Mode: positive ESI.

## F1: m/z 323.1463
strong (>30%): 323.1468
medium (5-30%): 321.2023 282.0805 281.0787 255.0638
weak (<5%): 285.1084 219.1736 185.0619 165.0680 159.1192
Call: No confident formula. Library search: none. RT 6.3 min.

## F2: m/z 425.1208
strong (>30%): 425.1212 [C21H22NaO8+ precursor]
medium (5-30%): 410.0981 396.0780 395.0734 [C19H16NaO8+]
weak (<5%): 411.1069 397.0813 395.0147 380.0531
Call: Likely Nobiletin, COc1ccc(-c2cc(=O)c3c(OC)c(OC)c(OC)c(OC)c3o2)cc1OC (C21H22O8, [M+Na]+). (p = 0.72). RT 5.3 min.
Chance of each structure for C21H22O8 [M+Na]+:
Nobiletin, COc1ccc(-c2cc(=O)c3c(OC)c(OC)c(OC)c(OC)c3o2)cc1OC 0.72
none of these 0.28

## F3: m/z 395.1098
strong (>30%): 395.1104 [C20H20NaO7+ precursor]
medium (5-30%): 380.0874 366.0678 365.0627 [C18H14NaO7+]
weak (<5%): 381.0947 367.0674
Call: [M+Na]+ of C20H20O7; probably Tangeritin, COc1ccc(-c2cc(=O)c3c(OC)c(OC)c(OC)c(OC)c3o2)cc1 or a near isomer. (p = 0.77). RT 5.6 min.
Chance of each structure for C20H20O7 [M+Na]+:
Tangeritin, COc1ccc(-c2cc(=O)c3c(OC)c(OC)c(OC)c(OC)c3o2)cc1 0.40
5,6,7,8-tetramethoxy-2-(2-methoxyphenyl)chromen-4-one, COc1ccccc1-c1cc(=O)c2c(OC)c(OC)c(OC)c(OC)c2o1 0.05
Sinensetin, COc1ccc(-c2cc(=O)c3c(OC)c(OC)c(OC)cc3o2)cc1OC 0.04
none of these 0.51

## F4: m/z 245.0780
strong (>30%): 245.0798 [C12H14NaO4+ precursor] 189.0535 [C11H9O3+] 131.0486 [C9H7O+]
medium (5-30%): 243.0989 210.0733 202.0646 201.0480 190.0596 187.0366 [C9H8NaO3+] 160.0462
Call: Likely formula C12H14O4 ([M+Na]+, ion C12H14NaO4+). (p = 0.85). RT 5.0 min.

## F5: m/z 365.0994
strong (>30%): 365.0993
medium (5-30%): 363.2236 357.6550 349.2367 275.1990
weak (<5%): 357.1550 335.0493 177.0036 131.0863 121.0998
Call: Tentative composition C19H18NaO6+. RT 4.9 min.

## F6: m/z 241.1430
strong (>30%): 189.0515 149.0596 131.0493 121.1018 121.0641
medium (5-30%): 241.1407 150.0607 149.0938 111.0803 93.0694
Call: Tentative composition C13H21O4+. Much of the strong signal is not assigned to this ion. RT 5.8 min.

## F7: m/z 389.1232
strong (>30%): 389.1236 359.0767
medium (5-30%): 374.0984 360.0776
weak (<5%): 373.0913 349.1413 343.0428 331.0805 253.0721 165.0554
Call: Ion formula C20H21O8+; adduct and structure open. A better scan would help confirm this. RT 5.0 min.

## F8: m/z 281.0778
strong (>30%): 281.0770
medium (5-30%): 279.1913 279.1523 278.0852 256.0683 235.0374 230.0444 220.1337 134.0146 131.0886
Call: Tentative composition C15H14NaO4+. RT 5.0 min.

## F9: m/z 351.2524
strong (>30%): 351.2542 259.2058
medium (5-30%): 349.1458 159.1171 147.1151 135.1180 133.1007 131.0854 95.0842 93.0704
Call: Small ions: 133.1007 C10H13+, 131.0854 C10H11+. No confident formula. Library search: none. RT 5.3 min.

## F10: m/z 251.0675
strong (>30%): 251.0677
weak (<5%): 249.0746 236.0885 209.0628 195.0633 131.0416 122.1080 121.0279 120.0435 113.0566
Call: Tentative composition C14H12NaO3+. Possibly formed in the source. RT 5.4 min.

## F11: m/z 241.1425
strong (>30%): 226.0489 181.1210 [C11H17O2+] 167.1062 [C10H15O2+] 164.0777 163.0739 [C10H11O2+] 135.0804 [C9H11O+] 107.0849 [C8H11+]
medium (5-30%): 235.0547 219.0381 209.1181
Call: Tentative composition C13H21O4+. A better scan would help confirm this. (p = 0.76). RT 5.6 min.

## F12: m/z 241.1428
strong (>30%): 167.1055 [C10H15O2+] 149.0965 149.0587 121.1004 [C9H13+] 121.0648 [C8H9O+]
medium (5-30%): 189.0578 181.1254 122.1038 105.0690 [C8H9+] 95.0856 [C7H11+]
Call: Tentative composition C13H21O4+. (p = 0.83). RT 5.8 min.
Chance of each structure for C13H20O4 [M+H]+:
diethyldiallylmalonate, C=CCC(CC=C)(C(=O)OCC)C(=O)OCC 0.14
4-ethoxy-3-(4-methylcyclohexylidene)-4-oxobutanoic acid, CCOC(=O)C(CC(=O)O)=C1CCC(C)CC1 0.03
none of these 0.83

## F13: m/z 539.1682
strong (>30%): 281.0784
medium (5-30%): 323.1363 299.0883 [C15H16NaO5+] 282.0802
weak (<5%): 536.2322 536.2017 532.6561 522.1837 508.1436 498.4948
Call: Tentative composition C30H28NaO8+. (p = 0.80). RT 5.8 min.

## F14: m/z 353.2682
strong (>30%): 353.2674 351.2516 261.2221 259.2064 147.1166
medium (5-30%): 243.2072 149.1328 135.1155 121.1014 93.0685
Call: Ion formula C21H37O4+; adduct and structure open. RT 6.2 min.

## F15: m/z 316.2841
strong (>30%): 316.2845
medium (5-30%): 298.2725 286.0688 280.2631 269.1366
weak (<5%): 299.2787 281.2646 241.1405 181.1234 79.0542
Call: Ion formula C18H38NO3+; adduct and structure open. RT 5.9 min.

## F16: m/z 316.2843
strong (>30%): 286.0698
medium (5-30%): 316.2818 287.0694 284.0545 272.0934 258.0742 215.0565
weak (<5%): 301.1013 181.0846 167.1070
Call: Ion formula C18H38NO3+; adduct and structure open. A better scan would help confirm this. RT 5.9 min.

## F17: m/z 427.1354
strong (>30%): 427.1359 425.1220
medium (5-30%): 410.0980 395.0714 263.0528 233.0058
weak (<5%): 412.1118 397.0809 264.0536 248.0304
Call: Ion formula C21H24NaO8+; adduct and structure open. A better scan would help confirm this. RT 5.1 min.

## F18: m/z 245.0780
strong (>30%): 245.0789 [C12H14NaO4+ precursor] 189.0537 [C11H9O3+]
medium (5-30%): 190.0564 131.0476 [C9H7O+]
weak (<5%): 243.1042 229.0811 201.0520 [C10H10NaO3+] 187.0398 132.0529 115.0513
Call: Likely formula C12H14O4 ([M+Na]+, ion C12H14NaO4+). (p = 0.78). RT 5.0 min.

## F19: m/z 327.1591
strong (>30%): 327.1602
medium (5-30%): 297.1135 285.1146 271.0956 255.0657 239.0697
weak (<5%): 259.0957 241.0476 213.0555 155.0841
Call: Losses from the precursor: C4H8 to 271.0956, C5H8 to 259.0957. Small ions: 155.0841 C12H11+. No confident formula. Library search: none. RT 5.4 min.

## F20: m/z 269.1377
strong (>30%): 181.1205 [C11H17O2+] 163.0763 135.0806 [C9H11O+] 107.0850 [C8H11+]
medium (5-30%): 234.0470 209.1158 [C12H17O3+] 195.1002 [C11H15O3+] 182.1265 167.1054 [C10H15O2+] 164.0783
Call: Tentative composition C14H21O5+. A better scan would help confirm this. (p = 0.89). RT 5.6 min.

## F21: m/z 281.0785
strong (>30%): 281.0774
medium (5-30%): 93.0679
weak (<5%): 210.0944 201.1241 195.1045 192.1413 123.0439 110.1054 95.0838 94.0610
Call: Tentative composition C15H14NaO4+. A better scan would help confirm this. RT 6.1 min.

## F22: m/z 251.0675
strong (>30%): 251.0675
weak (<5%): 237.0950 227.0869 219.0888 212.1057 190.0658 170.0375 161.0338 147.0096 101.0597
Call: Tentative composition C14H12NaO3+. Possibly formed in the source. RT 5.3 min.

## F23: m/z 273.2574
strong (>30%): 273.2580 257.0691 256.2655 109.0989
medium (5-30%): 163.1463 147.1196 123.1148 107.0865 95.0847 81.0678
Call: Ion formula C20H33+; adduct and structure open. RT 5.2 min.

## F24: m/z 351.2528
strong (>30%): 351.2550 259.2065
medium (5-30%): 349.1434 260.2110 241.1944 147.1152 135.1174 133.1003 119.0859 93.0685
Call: Small ions: 133.1003 C10H13+. No confident formula. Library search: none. RT 5.3 min.

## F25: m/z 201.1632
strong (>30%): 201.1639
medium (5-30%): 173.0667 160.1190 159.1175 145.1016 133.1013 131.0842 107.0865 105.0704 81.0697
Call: Tentative composition C15H21+. RT 5.7 min.

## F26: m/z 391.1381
strong (>30%): 391.1381 [C20H23O8+ precursor] 389.1234 253.0706 [C12H13O6+] 151.0743 [C9H11O2+]
medium (5-30%): 360.0813 359.0771 254.0735 223.0231 [C10H7O6+]
weak (<5%): 331.0793 [C17H15O7+] 164.0446
Call: Likely formula C20H22O8 ([M+H]+, ion C20H23O8+). (p = 0.85). RT 5.0 min.

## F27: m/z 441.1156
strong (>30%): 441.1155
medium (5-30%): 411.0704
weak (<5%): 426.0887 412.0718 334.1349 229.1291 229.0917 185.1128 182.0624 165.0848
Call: Ion formula C21H22NaO9+; adduct and structure open. RT 5.6 min.

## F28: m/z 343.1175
strong (>30%): 343.1178 [C19H19O6+ precursor]
medium (5-30%): 330.0718 328.0921 [C18H16O6+•] 327.0852 [C18H15O6+] 312.0622 299.0887 [C17H15O5+] 284.0657 [C16H12O5+•]
weak (<5%): 329.0926 313.0731 270.0853
Call: [M+H]+ of C19H18O6; probably COc1cc(OC)c2c(=O)cc(-c3ccc(OC)c(OC)c3)oc2c1 or a near isomer. Class: Flavonoids. (p = 0.78). RT 4.8 min.
Chance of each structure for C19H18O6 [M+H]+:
COc1cc(OC)c2c(=O)cc(-c3ccc(OC)c(OC)c3)oc2c1 0.42
none of these 0.58

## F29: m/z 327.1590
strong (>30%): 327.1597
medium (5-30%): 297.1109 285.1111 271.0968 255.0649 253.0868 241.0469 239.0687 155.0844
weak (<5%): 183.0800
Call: Losses from the precursor: C3H6 to 285.1111, C4H8 to 271.0968. Small ions: 155.0844 C12H11+. No confident formula. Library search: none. RT 5.5 min.

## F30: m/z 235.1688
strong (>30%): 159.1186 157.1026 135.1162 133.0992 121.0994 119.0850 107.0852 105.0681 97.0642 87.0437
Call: Ion formula C15H23O2+; adduct and structure open. Much of the strong signal is not assigned to this ion. RT 5.9 min.

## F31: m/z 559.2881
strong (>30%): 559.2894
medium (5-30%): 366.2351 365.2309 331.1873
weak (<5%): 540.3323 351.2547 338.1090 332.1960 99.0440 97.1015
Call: Small ions: 99.0440 C5H7O2+, 97.1015 C7H13+. No confident formula. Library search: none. RT 6.4 min.

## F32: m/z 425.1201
strong (>30%): 425.1208 [C21H22NaO8+ precursor]
medium (5-30%): 410.0967 [C20H19NaO8+•] 396.0762 395.0727 [C19H16NaO8+]
weak (<5%): 411.1030 397.0797
Call: Likely Nobiletin, COc1ccc(-c2cc(=O)c3c(OC)c(OC)c(OC)c(OC)c3o2)cc1OC (C21H22O8, [M+Na]+). (p = 0.72). RT 5.2 min.
Chance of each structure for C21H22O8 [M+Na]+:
Nobiletin, COc1ccc(-c2cc(=O)c3c(OC)c(OC)c(OC)c(OC)c3o2)cc1OC 0.72
none of these 0.28

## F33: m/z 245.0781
strong (>30%): 245.0781 [C12H14NaO4+ precursor]
medium (5-30%): 190.0574 189.0543 [C11H9O3+] 131.0486 [C9H7O+]
weak (<5%): 229.0809 227.0671 [C12H12NaO3+] 214.0851 214.0596 210.0707 187.0355 [C9H8NaO3+]
Call: Likely formula C12H14O4 ([M+Na]+, ion C12H14NaO4+). A better scan would help confirm this. (p = 0.81). RT 5.0 min.

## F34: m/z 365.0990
strong (>30%): 365.0992 [C19H18NaO6+ precursor]
medium (5-30%): 335.0526 [C17H12NaO6+]
weak (<5%): 350.0757 [C18H15NaO6+•] 349.0672 [C18H14NaO6+] 336.0559
Call: [M+Na]+ of C19H18O6; a weak lead is 6-Demethoxytangeretin, COc1ccc(-c2cc(=O)c3c(OC)cc(OC)c(OC)c3o2)cc1 or something close to it. (p = 0.62). RT 5.3 min.
Chance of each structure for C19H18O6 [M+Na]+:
Scutellarein tetramethyl ether, COc1ccc(-c2cc(=O)c3c(OC)c(OC)c(OC)cc3o2)cc1 0.30
6-Demethoxytangeretin, COc1ccc(-c2cc(=O)c3c(OC)cc(OC)c(OC)c3o2)cc1 0.07
none of these 0.63

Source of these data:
Species: Citrus sinensis
Instrument: maXis 4G
Preparation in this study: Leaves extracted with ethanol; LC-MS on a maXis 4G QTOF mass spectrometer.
Extract: ethanol
Material: leaf
Method: maXis 4G LC-MS
Data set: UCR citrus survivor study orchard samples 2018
